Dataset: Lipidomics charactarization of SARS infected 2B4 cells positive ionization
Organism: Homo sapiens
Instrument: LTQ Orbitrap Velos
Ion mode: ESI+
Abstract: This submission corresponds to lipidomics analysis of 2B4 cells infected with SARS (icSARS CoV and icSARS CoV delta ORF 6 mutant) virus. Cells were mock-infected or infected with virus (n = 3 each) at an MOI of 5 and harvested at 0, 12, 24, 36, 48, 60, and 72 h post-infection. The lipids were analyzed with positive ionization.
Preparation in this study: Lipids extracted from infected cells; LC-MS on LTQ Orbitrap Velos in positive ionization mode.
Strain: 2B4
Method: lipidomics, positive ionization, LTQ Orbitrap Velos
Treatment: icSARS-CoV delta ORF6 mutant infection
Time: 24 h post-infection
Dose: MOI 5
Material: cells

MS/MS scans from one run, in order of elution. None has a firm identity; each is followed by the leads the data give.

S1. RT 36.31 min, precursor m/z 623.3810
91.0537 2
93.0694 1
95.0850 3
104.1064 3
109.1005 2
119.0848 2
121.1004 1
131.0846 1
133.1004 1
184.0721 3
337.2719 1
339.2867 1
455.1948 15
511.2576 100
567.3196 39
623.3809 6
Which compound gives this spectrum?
Mass differences fit C4H8 to 567.3196. Tentative formulas, best first: C28H55N4O11+, score 0.09. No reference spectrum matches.

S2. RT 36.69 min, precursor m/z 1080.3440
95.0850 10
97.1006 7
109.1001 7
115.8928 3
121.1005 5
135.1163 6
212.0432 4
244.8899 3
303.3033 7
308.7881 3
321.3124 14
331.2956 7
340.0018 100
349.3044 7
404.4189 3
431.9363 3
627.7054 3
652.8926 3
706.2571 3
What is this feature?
Low-mass fragments fit 135.1163 C10H15+, 121.1005 C9H13+, 109.1001 C8H13+, 97.1006 C7H13+, 95.0850 C7H11+. No confident formula. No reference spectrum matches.

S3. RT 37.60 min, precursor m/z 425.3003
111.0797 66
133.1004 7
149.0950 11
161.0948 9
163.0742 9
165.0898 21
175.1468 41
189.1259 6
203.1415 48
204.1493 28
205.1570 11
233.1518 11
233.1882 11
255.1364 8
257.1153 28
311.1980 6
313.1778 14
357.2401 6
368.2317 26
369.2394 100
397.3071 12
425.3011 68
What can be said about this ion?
Mass differences fit C4H8 to 369.2394. Tentative formulas, best first: C28H41O3+, score 0.87. Under C28H41O3+: fragment formulas: 397.3071 C27H41O2+, 369.2394 C24H33O3+, 357.2401 C23H33O3+, 313.1778 C20H25O3+, 311.1980 C21H27O2+, 257.1153 C16H17O3+, 255.1364 C17H19O2+, 233.1882 C16H25O+, 233.1518 C15H21O2+, 205.1570 C14H21O+, 203.1415 C14H19O+, 189.1259 C13H17O+, 175.1468 C13H19+, 165.0898 C10H13O2+, 163.0742 C10H11O2+, 161.0948 C11H13O+, 149.0950 C10H13O+, 133.1004 C10H13+, 111.0797 C7H11O+. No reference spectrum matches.

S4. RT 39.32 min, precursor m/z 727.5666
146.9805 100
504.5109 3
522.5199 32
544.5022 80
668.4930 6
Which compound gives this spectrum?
C39H81N2NaO6P+; most likely C39H81N2O6P as [M+Na]+. No structure assigned. Class: Sphingolipids. A better scan would help confirm this.
Annotated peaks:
146.9805: C2H5NaO4P+
522.5199: C34H68NO2+
544.5022: C34H67NNaO2+ loss of C5H14NO4P
668.4930: C36H72NNaO6P+ loss of C3H9N

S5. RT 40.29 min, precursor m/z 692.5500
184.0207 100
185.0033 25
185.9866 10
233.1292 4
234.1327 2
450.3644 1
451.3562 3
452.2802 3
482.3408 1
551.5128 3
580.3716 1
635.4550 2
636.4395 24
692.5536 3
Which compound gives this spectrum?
Ion formula probably C38H79NO7P+. A better scan would help confirm this. Some main peaks are unassigned, so the spectrum may be mixed.

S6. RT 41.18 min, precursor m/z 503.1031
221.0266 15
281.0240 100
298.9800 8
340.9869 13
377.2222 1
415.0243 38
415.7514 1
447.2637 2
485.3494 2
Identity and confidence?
Reads as siloxane background ion. A better scan would help confirm this.

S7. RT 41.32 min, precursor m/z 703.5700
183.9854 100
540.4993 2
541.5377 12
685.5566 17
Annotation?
Ion formula probably C39H80N2O6P+. Some main peaks are unassigned, so the spectrum may be mixed.

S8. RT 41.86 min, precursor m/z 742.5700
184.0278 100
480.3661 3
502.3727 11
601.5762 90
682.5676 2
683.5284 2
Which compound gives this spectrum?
Ion formula probably C42H81NO7P+. A better scan would help confirm this.
Annotated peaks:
184.0278: C8H9O3P+•
601.5762: C40H75NO2+•
